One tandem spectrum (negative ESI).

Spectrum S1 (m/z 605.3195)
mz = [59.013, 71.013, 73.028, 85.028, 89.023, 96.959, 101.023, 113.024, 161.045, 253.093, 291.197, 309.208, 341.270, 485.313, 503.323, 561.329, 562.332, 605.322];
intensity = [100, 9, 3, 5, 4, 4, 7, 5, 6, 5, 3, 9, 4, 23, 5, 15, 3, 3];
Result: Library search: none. Tentative formulas, best first: C30H45N4O9- (90% of fragment height). Energy setting: 27.5.

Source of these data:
Study organism: Lespedeza thunbergii subsp. Formosa
Mass spectrometer: Q Exactive
Study: Reference metabolome of Lespedeza thunbergii subsp. Formosa, several tissues, redundant spectra removed
